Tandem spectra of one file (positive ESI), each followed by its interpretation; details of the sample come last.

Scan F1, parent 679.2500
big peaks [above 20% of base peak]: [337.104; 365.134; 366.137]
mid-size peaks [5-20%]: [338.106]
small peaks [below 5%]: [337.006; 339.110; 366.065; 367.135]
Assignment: Ion formula probably C38H40NaO10+. Another ion of the same compound would help confirm this. tR 5.9 min.

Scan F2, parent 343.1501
big peaks [above 20% of base peak]: [105.034 [C7H5O+]; 163.074 [C10H11O2+]]
mid-size peaks [5-20%]: [90.978; 105.002; 106.043; 149.072; 163.028; 164.083; 252.077; 341.257]
Assignment: [M+H]+ of C20H22O5; best candidate, uncertain: Di(propylene glycol) dibenzoate, CC(COCC(C)OC(=O)c1ccccc1)OC(=O)c1ccccc1. Class: Benzene and substituted derivatives. tR 7.0 min.
Chance of each structure for C20H22O5 [M+H]+: 59% Di(propylene glycol) dibenzoate, CC(COCC(C)OC(=O)c1ccccc1)OC(=O)c1ccccc1 | 11% 2-(2-benzoyloxypropoxy)propyl benzoate, CC(COC(=O)c1ccccc1)OCC(C)OC(=O)c1ccccc1 | 10% 3-(3-benzoyloxypropoxy)propyl benzoate, O=C(OCCCOCCCOC(=O)c1ccccc1)c1ccccc1 | 9% 2-(1-benzoyloxypropan-2-yloxy)propyl benzoate, CC(COC(=O)c1ccccc1)OC(C)COC(=O)c1ccccc1 | 11% something else

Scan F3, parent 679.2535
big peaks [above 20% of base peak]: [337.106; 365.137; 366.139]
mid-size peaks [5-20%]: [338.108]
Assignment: Formula candidates: C33H43O15+ (97% of fragment height); C28H43N2O17+ (100% of fragment height); C31H44NaO15+ (100% of fragment height). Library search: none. tR 6.5 min.

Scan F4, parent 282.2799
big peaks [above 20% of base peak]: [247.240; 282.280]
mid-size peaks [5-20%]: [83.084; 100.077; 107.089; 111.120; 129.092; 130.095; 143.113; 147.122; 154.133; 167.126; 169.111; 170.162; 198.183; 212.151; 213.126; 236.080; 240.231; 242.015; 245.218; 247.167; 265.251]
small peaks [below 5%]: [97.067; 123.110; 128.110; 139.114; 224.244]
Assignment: Ion C18H36NO+, likely [M+H]+ of C18H35NO; structure open. tR 7.2 min.

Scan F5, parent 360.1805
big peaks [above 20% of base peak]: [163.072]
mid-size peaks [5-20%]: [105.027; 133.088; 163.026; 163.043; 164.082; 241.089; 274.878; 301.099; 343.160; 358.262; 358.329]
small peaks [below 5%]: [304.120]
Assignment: Ion formula C20H26NO5+; adduct and structure open. This scan alone may not settle the call. Much of the strong signal is not assigned to this ion. tR 6.3 min.

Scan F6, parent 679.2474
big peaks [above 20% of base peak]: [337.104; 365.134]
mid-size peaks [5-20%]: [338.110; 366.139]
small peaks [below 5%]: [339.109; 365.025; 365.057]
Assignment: Ion formula probably C38H40NaO10+. Another ion of the same compound would help confirm this. tR 5.9 min.

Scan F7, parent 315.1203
big peaks [above 20% of base peak]: [149.060 [C9H9O2+ from *CCOC(=O)c1ccccc1]]
mid-size peaks [5-20%]: [105.034 [C7H5O+ benzoyl]; 150.065]
small peaks [below 5%]: [106.040; 149.004; 151.060 [C5H11O5+]; 281.232]
Assignment: [M+H]+ of C18H18O5, probably Diethylene glycol dibenzoate, O=C(OCCOCCOC(=O)c1ccccc1)c1ccccc1. This scan alone may not settle the call. tR 6.8 min.
Chance of each structure for C18H18O5 [M+H]+: 83% Diethylene glycol dibenzoate, O=C(OCCOCCOC(=O)c1ccccc1)c1ccccc1 | 17% something else

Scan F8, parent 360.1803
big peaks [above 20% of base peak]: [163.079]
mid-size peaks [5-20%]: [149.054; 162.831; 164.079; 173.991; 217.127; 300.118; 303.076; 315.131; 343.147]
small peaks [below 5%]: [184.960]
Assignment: Ion formula C20H26NO5+; adduct and structure open. This scan alone may not settle the call. Much of the strong signal is not assigned to this ion. tR 5.9 min.

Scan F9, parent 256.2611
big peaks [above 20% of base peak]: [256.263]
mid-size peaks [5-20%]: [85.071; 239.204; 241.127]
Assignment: Ion formula probably C16H34NO+. tR 7.1 min.

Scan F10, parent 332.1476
big peaks [above 20% of base peak]: [149.060 [C9H9O2+]]
mid-size peaks [5-20%]: [150.059; 207.121; 219.090; 239.194; 272.137; 315.120 [C18H19O5+ (loss of NH3)]]
small peaks [below 5%]: [149.186]
Assignment: Ion C18H22NO5+, likely [M+NH4]+ of C18H18O5; structure open. tR 7.3 min.
Chance of each structure for C18H18O5 [M+NH4]+: 38% Diethylene glycol dibenzoate, O=C(OCCOCCOC(=O)c1ccccc1)c1ccccc1 | 62% something else

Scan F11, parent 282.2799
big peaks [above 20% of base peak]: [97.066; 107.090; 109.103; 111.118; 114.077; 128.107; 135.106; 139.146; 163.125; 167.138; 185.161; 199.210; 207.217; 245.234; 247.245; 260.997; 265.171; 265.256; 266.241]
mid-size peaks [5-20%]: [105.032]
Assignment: Losses from the precursor: NH3 to 265.256, H2O + NH3 to 247.245. Fragments with one fitting formula: 111.118 C8H15+. No confident formula. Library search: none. tR 7.2 min.

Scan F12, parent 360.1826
big peaks [above 20% of base peak]: [163.077 [C10H11O2+]; 339.220]
mid-size peaks [5-20%]: [105.028; 149.016; 164.080; 165.088; 301.151; 337.149; 345.240]
small peaks [below 5%]: [343.144]
Assignment: [M+NH4]+ of C20H22O5; probably Di(propylene glycol) dibenzoate, CC(COCC(C)OC(=O)c1ccccc1)OC(=O)c1ccccc1 or a near isomer. Class: Benzene and substituted derivatives. This scan alone may not settle the call. tR 6.3 min.
Chance of each structure for C20H22O5 [M+NH4]+: 46% Di(propylene glycol) dibenzoate, CC(COCC(C)OC(=O)c1ccccc1)OC(=O)c1ccccc1 | 19% 2-(2-benzoyloxypropoxy)propyl benzoate, CC(COC(=O)c1ccccc1)OCC(C)OC(=O)c1ccccc1 | 9% 2-(1-benzoyloxypropan-2-yloxy)propyl benzoate, CC(COC(=O)c1ccccc1)OC(C)COC(=O)c1ccccc1 | 8% 3-(3-benzoyloxypropoxy)propyl benzoate, O=C(OCCCOCCCOC(=O)c1ccccc1)c1ccccc1 | 18% something else

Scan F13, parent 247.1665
big peaks [above 20% of base peak]: [124.088 [C6H10N3+]]
mid-size peaks [5-20%]: [148.087 [C8H10N3+ (loss of C4H9N3)]; 175.077; 206.124; 247.168 [precursor]]
small peaks [below 5%]: [125.016; 125.087]
Assignment: Ion formula probably C12H19N6+. This scan alone may not settle the call. tR 7.1 min.

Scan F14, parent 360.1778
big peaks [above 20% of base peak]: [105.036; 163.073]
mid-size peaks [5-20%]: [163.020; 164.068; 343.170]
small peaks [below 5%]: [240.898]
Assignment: Ion formula C20H26NO5+; adduct and structure open. This scan alone may not settle the call. Much of the strong signal is not assigned to this ion. tR 6.4 min.

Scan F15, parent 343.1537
big peaks [above 20% of base peak]: [163.076 [C10H11O2+ from *CC(C)OC(=O)c1ccccc1]]
mid-size peaks [5-20%]: [91.052; 105.032 [C7H5O+ benzoyl]; 189.108; 320.934; 325.220; 341.221]
small peaks [below 5%]: [164.059]
Assignment: [M+H]+ of C20H22O5, probably Di(propylene glycol) dibenzoate, CC(COCC(C)OC(=O)c1ccccc1)OC(=O)c1ccccc1. tR 6.9 min.
Chance of each structure for C20H22O5 [M+H]+: 82% Di(propylene glycol) dibenzoate, CC(COCC(C)OC(=O)c1ccccc1)OC(=O)c1ccccc1 | 8% 2-(2-benzoyloxypropoxy)propyl benzoate, CC(COC(=O)c1ccccc1)OCC(C)OC(=O)c1ccccc1 | 10% something else

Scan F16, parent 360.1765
big peaks [above 20% of base peak]: [163.074 [C10H11O2+]]
mid-size peaks [5-20%]: [163.013; 164.079; 182.202; 211.197; 335.314; 341.207; 357.297; 358.370]
Assignment: [M+NH4]+ of C20H22O5; probably Di(propylene glycol) dibenzoate, CC(COCC(C)OC(=O)c1ccccc1)OC(=O)c1ccccc1 or a near isomer. Class: Benzene and substituted derivatives. This scan alone may not settle the call. tR 6.7 min.
Chance of each structure for C20H22O5 [M+NH4]+: 46% Di(propylene glycol) dibenzoate, CC(COCC(C)OC(=O)c1ccccc1)OC(=O)c1ccccc1 | 19% 2-(2-benzoyloxypropoxy)propyl benzoate, CC(COC(=O)c1ccccc1)OCC(C)OC(=O)c1ccccc1 | 9% 2-(1-benzoyloxypropan-2-yloxy)propyl benzoate, CC(COC(=O)c1ccccc1)OC(C)COC(=O)c1ccccc1 | 8% 3-(3-benzoyloxypropoxy)propyl benzoate, O=C(OCCCOCCCOC(=O)c1ccccc1)c1ccccc1 | 18% something else

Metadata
MS platform: maXis
Run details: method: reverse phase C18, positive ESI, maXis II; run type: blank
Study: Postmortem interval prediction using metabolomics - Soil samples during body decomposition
